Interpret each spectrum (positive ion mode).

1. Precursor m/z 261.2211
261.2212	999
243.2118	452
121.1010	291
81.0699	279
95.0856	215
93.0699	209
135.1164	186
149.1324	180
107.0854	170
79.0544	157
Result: Ion formula C18H29O+; adduct and structure open. Class: Fatty Acyls. Retention 453 s.
Peaks: 261.2212: C18H29O+ precursor; 149.1324: C11H17+; 135.1164: C10H15+; 107.0854: C8H11+; 95.0856: C7H11+; 93.0699: C7H9+; 81.0699: C6H9+; 79.0544: C6H7+

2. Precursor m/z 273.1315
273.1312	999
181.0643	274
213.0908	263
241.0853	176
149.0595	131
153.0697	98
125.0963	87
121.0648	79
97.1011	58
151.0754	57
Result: Small ions: 151.0754 C9H11O2+, 121.0648 C8H9O+, 97.1011 C7H13+. Formula: undetermined. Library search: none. Retention 106 s.

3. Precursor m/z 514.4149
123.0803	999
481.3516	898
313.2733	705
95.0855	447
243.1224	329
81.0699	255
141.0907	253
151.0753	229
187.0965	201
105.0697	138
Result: Small ions: 151.0753 C9H11O2+, 141.0907 C8H13O2+, 105.0697 C8H9+, 95.0855 C7H11+, 81.0699 C6H9+. Formula: undetermined. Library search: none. Retention 464 s.

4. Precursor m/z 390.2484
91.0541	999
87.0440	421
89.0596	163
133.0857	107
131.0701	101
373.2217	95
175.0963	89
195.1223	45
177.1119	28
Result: Likely OCCOCCOCCOCCOCCOCCOCc1ccccc1 (C19H32O7, [M+NH4]+). Class: Benzene and substituted derivatives. Retention 223 s.
Peaks: 373.2217: C19H33O7+ (loss of NH3); 195.1223: C8H19O5+ (piece *OCCOCCOCCOCCO); 175.0963: C8H15O4+; 133.0857: C6H13O3+ (piece *CCOCCOCCO); 131.0701: C6H11O3+; 91.0541: C7H7+ benzyl/tropylium; 89.0596: C4H9O2+ (piece *CCOCCO); 87.0440: C4H7O2+
Structure candidates for C19H32O7 [M+NH4]+, most likely first: OCCOCCOCCOCCOCCOCCOCc1ccccc1 (74%); none of these (26%)

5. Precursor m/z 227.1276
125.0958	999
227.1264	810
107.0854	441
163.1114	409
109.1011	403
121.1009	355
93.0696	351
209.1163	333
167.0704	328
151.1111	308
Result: Ion formula C12H19O4+; adduct and structure open. This scan alone may not settle the call. Retention 203 s.
Peaks: 227.1264: C12H19O4+ precursor; 209.1163: C12H17O3+ (loss of H2O); 167.0704: C9H11O3+ (loss of C3H8O); 163.1114: C11H15O+ (loss of CH2O2 + H2O); 151.1111: C10H15O+ (loss of C2H4O3); 109.1011: C8H13+; 107.0854: C8H11+; 93.0696: C7H9+

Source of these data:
Species named by the depositors: Homo sapiens
Instrument: Q Exactive
Study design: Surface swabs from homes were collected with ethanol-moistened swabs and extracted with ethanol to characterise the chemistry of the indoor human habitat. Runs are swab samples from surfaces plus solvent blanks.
Setting: house
Extract: ethanol
Material: surface swab
Title: Homechem LCMS data
